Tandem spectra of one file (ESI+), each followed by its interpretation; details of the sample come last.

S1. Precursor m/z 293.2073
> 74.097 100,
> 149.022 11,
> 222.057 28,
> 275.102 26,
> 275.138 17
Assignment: Low-mass fragments fit 74.097 C4H12N+. Ranked ion formulas (unconfirmed): C13H29N2O5+ 0.12. RT 0.9 min.

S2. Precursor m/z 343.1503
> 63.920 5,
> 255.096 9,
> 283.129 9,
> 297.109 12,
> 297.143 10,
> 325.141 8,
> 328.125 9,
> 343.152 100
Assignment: Best ion formula, uncertain: C15H23N2O7+. This ion alone may not settle the call. RT 0.9 min.

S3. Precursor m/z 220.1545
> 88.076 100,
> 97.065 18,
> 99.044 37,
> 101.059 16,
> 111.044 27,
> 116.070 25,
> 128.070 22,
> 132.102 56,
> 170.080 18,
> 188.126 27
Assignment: Ion C10H22NO4+, likely [M+H]+ of C10H21NO4; structure open. RT 0.9 min.
Peak assignments: m/z 88.076 C4H10NO+ loss of C6H12O3; m/z 97.065 C6H9O+ loss of C4H13NO3; m/z 99.044 C5H7O2+ loss of C5H15NO2; m/z 101.059 C5H9O2+ loss of C5H13NO2; m/z 111.044 C6H7O2+ loss of C4H15NO2; m/z 116.070 C5H10NO2+ loss of C5H12O2; m/z 132.102 C6H14NO2+ loss of C4H8O2
Ranked candidates for C10H21NO4 [M+H]+: 1,4,7,10-tetraoxa-13-azacyclopentadecane, C1COCCOCCOCCOCCN1 0.14; something else 0.86

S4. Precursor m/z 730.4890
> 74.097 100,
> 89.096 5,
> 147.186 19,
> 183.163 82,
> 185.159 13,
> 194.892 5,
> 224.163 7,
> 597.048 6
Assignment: Low-mass fragments fit 89.096 C5H13O+, 74.097 C4H12N+. Ranked ion formulas (unconfirmed): C42H68NO9+ 0.46. RT 0.9 min.

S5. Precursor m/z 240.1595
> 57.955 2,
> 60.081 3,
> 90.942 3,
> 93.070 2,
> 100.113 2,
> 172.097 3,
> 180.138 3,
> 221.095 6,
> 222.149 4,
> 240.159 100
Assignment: Ion C13H22NO3+, likely [M+H]+ of C13H21NO3; structure open. RT 1.0 min.
Peak assignments: m/z 60.081 C3H10N+ loss of C10H12O3; m/z 93.070 C7H9+ loss of C6H13NO3; m/z 100.113 C6H14N+ loss of C7H8O3; m/z 172.097 C8H14NO3+ loss of C5H8; m/z 180.138 C11H18NO+ loss of C2H4O2; m/z 222.149 C13H20NO2+ loss of H2O; m/z 240.159 C13H22NO3+ (precursor)
Ranked candidates for C13H21NO3 [M+H]+: isoetharine, CCC(NC(C)C)C(O)c1ccc(O)c(O)c1 0.28; something else 0.72

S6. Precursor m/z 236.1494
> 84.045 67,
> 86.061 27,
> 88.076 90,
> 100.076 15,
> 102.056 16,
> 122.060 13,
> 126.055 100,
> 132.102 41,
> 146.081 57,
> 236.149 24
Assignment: Best ion formula, uncertain: C10H22NO5+. RT 1.0 min.
Peak assignments: m/z 84.045 C4H6NO+ loss of C6H16O4; m/z 86.061 C4H8NO+ loss of C6H14O4; m/z 88.076 C4H10NO+ loss of C6H12O4; m/z 100.076 C5H10NO+ loss of C5H12O4; m/z 102.056 C4H8NO2+ loss of C6H14O3; m/z 122.060 C7H8NO+ loss of C3H14O4; m/z 126.055 C6H8NO2+ loss of C4H14O3; m/z 132.102 C6H14NO2+ loss of C4H8O3; m/z 146.081 C6H12NO3+ loss of C4H10O2; m/z 236.149 C10H22NO5+ (precursor)

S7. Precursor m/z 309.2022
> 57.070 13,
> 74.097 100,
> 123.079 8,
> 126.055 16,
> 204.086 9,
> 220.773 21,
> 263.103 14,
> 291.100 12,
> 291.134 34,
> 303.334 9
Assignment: Low-mass fragments fit 74.097 C4H12N+, 57.070 C4H9+. RT 1.0 min.

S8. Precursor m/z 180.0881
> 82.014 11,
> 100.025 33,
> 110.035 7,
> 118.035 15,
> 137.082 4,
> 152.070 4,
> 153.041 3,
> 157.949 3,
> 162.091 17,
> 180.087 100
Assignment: Best ion formula, uncertain: C7H10N5O+. The call may need more than this one scan. RT 1.0 min.
Peak assignments: m/z 110.035 C4H4N3O+ loss of C3H6N2; m/z 137.082 C6H9N4+ loss of HNCO; m/z 152.070 C6H8N4O+•; m/z 180.087 C7H10N5O+ (precursor)
Ranked candidates for C7H9N5O [M+H]+: CN(C)c1nc2nc[nH]c2c(=O)[nH]1 0.26; something else 0.74

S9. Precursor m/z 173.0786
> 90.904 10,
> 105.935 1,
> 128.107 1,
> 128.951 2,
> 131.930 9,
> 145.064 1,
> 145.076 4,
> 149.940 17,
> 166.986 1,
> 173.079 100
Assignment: Likely inorganic or metal-containing ion. This scan alone may not settle the call. RT 1.0 min.

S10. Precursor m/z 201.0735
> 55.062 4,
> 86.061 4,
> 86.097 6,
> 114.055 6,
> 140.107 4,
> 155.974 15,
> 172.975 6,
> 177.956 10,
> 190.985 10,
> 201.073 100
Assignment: Unknown. RT 1.0 min.

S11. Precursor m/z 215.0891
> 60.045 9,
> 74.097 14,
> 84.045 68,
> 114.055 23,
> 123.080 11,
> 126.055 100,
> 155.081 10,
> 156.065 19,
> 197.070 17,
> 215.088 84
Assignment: Low-mass fragments fit 84.045 C4H6NO+. Possible markers: 84.045 (glutamate or glutamine fragment). RT 1.0 min.

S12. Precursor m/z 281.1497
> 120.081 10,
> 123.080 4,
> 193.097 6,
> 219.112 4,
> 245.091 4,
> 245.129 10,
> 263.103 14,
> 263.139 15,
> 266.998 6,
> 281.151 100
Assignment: Ion formula C14H21N2O4+; adduct and structure open. This scan alone may not settle the call. RT 1.0 min.
Peak assignments: m/z 120.081 C8H10N+ loss of C6H11NO4; m/z 193.097 C10H13N2O2+ loss of C4H8O2; m/z 245.129 C14H17N2O2+ loss of 2 H2O; m/z 263.139 C14H19N2O3+ loss of H2O; m/z 281.151 C14H21N2O4+ (precursor)

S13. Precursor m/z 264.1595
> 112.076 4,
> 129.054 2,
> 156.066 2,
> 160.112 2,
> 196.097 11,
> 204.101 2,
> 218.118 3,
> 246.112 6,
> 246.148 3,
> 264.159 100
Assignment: Best ion formula, uncertain: C15H22NO3+. RT 1.0 min.
Peak assignments: m/z 112.076 C6H10NO+ loss of C9H12O2; m/z 129.054 C6H9O3+ loss of C9H13N; m/z 156.066 C7H10NO3+ loss of C8H12; m/z 160.112 C11H14N+ loss of C4H8O3; m/z 196.097 C10H14NO3+ loss of C5H8; m/z 218.118 C13H16NO2+ loss of C2H6O; m/z 264.159 C15H22NO3+ (precursor)

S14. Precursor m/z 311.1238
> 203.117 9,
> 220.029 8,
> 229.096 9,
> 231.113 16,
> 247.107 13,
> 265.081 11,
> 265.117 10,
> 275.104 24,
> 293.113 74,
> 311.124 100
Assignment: Ion C14H19N2O6+, likely [M+H]+ of C14H18N2O6; structure open. RT 1.0 min.
Peak assignments: m/z 231.113 C13H15N2O2+ loss of CH4O4; m/z 247.107 C13H15N2O3+ loss of CH2O2 + H2O; m/z 275.104 C14H15N2O4+ loss of 2 H2O; m/z 293.113 C14H17N2O5+ loss of H2O; m/z 311.124 C14H19N2O6+ (precursor)
Ranked candidates for C14H18N2O6 [M+H]+: O=C(O)CCCNC1=CC(=O)C(NCCCC(=O)O)=CC1=O 0.14; O=C(O)CCCCNC=CC1=CC(C(=O)O)=NC(C(=O)O)C1 (in silico) 0.06; something else 0.80

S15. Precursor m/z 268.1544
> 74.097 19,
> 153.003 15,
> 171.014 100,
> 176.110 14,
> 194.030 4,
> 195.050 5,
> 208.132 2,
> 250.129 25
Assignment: Best ion formula, uncertain: C14H22NO4+. This scan alone may not settle the call. Some main peaks are unassigned, so the spectrum may be mixed. RT 1.1 min.

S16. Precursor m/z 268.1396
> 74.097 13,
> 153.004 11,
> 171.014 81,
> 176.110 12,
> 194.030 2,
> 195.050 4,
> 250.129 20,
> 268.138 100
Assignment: Losses from the precursor: H2O to 250.129. Low-mass fragments fit 74.097 C4H12N+. RT 1.1 min.

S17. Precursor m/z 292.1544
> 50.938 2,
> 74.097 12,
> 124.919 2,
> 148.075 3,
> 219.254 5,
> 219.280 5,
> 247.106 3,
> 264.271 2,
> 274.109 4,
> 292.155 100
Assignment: Best ion formula, uncertain: C16H22NO4+. RT 1.1 min.

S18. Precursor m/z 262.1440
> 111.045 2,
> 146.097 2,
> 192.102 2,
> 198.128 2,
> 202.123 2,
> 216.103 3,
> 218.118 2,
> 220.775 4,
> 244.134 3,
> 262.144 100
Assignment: Ion C15H20NO3+, likely [M+H]+ of C15H19NO3; structure open. RT 1.1 min.
Peak assignments: m/z 111.045 C6H7O2+ loss of C9H13NO; m/z 146.097 C10H12N+ loss of C5H8O3; m/z 192.102 C11H14NO2+ loss of C4H6O; m/z 198.128 C14H16N+ loss of CH2O2 + H2O; m/z 202.123 C13H16NO+ loss of C2H4O2; m/z 216.103 C13H14NO2+ loss of C2H6O; m/z 218.118 C13H16NO2+ loss of C2H4O; m/z 244.134 C15H18NO2+ loss of H2O; m/z 262.144 C15H20NO3+ (precursor)
Ranked candidates for C15H19NO3 [M+H]+: CCN(CC)c1ccc2c(C)c(CO)c(=O)oc2c1 0.14; something else 0.86

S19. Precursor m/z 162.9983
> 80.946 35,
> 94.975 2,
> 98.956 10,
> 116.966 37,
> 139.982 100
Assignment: Likely inorganic or metal-containing ion. RT 1.1 min.

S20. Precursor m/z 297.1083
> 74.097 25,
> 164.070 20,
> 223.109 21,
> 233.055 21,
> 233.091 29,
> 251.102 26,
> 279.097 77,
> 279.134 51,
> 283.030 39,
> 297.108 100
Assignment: Best ion formula, uncertain: C13H17N2O6+. RT 1.1 min.
Peak assignments: m/z 74.097 C4H12N+; m/z 164.070 C9H10NO2+ loss of C4H7NO4; m/z 223.109 C11H15N2O3+ loss of C2H2O3; m/z 233.055 C11H9N2O4+ loss of C2H8O2; m/z 279.097 C13H15N2O5+ loss of H2O; m/z 297.108 C13H17N2O6+ (precursor)
Ranked candidates for C13H16N2O6 [M+H]+: Cc1ncc(CO)c(C=NC(CCC(=O)O)C(=O)O)c1O 0.14; something else 0.86

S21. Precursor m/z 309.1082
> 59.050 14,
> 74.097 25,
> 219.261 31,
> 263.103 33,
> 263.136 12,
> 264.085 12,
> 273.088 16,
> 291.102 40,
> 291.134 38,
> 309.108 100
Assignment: Ion formula C14H17N2O6+; adduct and structure open. This scan alone may not settle the call. RT 1.1 min.

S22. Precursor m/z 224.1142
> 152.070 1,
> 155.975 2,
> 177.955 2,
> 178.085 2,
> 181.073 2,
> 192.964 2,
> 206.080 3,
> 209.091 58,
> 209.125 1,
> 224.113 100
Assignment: Unassigned. RT 1.1 min.

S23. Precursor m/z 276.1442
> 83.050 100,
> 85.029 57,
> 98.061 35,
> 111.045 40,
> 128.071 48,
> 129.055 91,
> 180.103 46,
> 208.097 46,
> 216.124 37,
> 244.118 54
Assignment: Best ion formula, uncertain: C12H22NO6+. RT 1.1 min.
Peak assignments: m/z 83.050 C5H7O+ loss of C7H15NO5; m/z 85.029 C4H5O2+ loss of C8H17NO4; m/z 98.061 C5H8NO+ loss of C7H14O5; m/z 111.045 C6H7O2+ loss of C6H15NO4; m/z 128.071 C6H10NO2+ loss of C6H12O4; m/z 129.055 C6H9O3+ loss of C6H13NO3; m/z 180.103 C10H14NO2+ loss of C2H8O4; m/z 208.097 C11H14NO3+ loss of CH8O3; m/z 216.124 C10H18NO4+ loss of C2H4O2; m/z 244.118 C11H18NO5+ loss of CH4O
Ranked candidates for C12H21NO6 [M+H]+: C#CCCCC(=O)NCC(O)C(O)C(O)C(O)CO (in silico) 0.05; CC(=O)CCCC(=O)NC1COC(CO)C(O)C1O 0.05; something else 0.90

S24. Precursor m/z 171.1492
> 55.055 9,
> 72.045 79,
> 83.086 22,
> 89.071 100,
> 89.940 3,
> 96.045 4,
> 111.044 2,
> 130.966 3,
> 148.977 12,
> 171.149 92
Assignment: Ion C9H19N2O+, likely [M+H]+ of C9H18N2O; structure open. RT 1.1 min.
Peak assignments: m/z 55.055 C4H7+ loss of C5H12N2O; m/z 72.045 C3H6NO+ loss of C6H13N; m/z 83.086 C6H11+ loss of C3H8N2O; m/z 89.071 C3H9N2O+ loss of C6H10; m/z 171.149 C9H19N2O+ (precursor)
Ranked candidates for C9H18N2O [M+H]+: 3-Cyclohexyl-1,1-dimethylurea, CN(C)C(=O)NC1CCCCC1 0.14; something else 0.86

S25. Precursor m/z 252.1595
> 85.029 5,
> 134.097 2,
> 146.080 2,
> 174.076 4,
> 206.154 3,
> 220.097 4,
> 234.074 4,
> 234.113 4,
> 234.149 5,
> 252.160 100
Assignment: Ion formula C14H22NO3+; adduct and structure open. RT 1.2 min.

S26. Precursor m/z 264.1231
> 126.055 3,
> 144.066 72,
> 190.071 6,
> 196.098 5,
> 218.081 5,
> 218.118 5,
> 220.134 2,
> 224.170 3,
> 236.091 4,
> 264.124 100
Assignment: Ion C14H18NO4+, likely [M+H]+ of C14H17NO4; structure open. RT 1.2 min.
Peak assignments: m/z 144.066 C6H10NO3+ loss of C8H8O; m/z 196.098 C10H14NO3+ loss of C4H4O; m/z 218.081 C12H12NO3+ loss of C2H6O; m/z 218.118 C13H16NO2+ loss of CH2O2; m/z 264.124 C14H18NO4+ (precursor)
Ranked candidates for C14H17NO4 [M+H]+: 2-morpholin-4-yl-4-oxo-4-phenylbutanoic acid, O=C(CC(C(=O)O)N1CCOCC1)c1ccccc1 0.31; something else 0.69

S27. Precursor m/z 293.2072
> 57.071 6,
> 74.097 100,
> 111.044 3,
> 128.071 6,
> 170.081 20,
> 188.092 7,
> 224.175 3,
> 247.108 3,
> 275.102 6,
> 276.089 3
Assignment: Best ion formula, uncertain: C13H29N2O5+. This ion alone may not settle the call. RT 1.3 min.
Peak assignments: m/z 57.071 C4H9+; m/z 74.097 C4H12N+; m/z 128.071 C6H10NO2+ loss of C7H19NO3

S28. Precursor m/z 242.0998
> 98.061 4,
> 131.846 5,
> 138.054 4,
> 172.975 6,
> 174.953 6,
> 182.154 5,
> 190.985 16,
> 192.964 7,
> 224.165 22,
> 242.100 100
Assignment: Ion formula C9H17NNaO5+; adduct and structure open. This ion alone may not settle the call. RT 1.3 min.

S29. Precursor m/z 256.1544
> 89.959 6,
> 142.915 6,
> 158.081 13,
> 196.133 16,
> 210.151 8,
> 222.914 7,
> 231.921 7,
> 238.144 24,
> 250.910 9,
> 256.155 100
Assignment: Ion formula C13H22NO4+; adduct and structure open. RT 1.3 min.

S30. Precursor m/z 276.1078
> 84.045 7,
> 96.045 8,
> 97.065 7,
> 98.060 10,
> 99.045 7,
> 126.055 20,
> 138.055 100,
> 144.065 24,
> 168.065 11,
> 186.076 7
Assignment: Likely N-Acetylmuramic Acid, CC(=O)NC1C(O)OC(CO)C(O)C1OC(C)C(=O)O (C11H19NO8, [M+H-H2O]+). Likely class: Organooxygen compounds. RT 1.3 min.
Peak assignments: m/z 84.045 C4H6NO+ loss of C7H12O6; m/z 96.045 C5H6NO+ loss of C6H12O6; m/z 97.065 C6H9O+ loss of C5H9NO6; m/z 98.060 C5H8NO+ loss of C6H10O6; m/z 99.045 C5H7O2+ loss of C6H11NO5; m/z 126.055 C6H8NO2+ loss of C5H10O5; m/z 138.055 C7H8NO2+ loss of C4H10O5; m/z 144.065 C6H10NO3+ loss of C5H8O4; m/z 168.065 C8H10NO3+ loss of C3H8O4; m/z 186.076 C8H12NO4+ loss of C3H6O3
Ranked candidates: N-Acetylmuramic Acid, CC(=O)NC1C(O)OC(CO)C(O)C1OC(C)C(=O)O as [M+H-H2O]+ 0.76; CC(O)=NC1C2OCC(O2)C(O)C1OC(C)C(=O)O as [M+H]+ 0.13; something else 0.11

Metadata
Source given for the study: environmental samples
Acquired on: Q Exactive HF
Preparation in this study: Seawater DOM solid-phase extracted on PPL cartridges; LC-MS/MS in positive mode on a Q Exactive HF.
Run details: method: LC-MS/MS positive mode, Q Exactive HF; setting: incubation experiment E1; extract: PPL solid-phase extraction; material: seawater dissolved organic matter
Project: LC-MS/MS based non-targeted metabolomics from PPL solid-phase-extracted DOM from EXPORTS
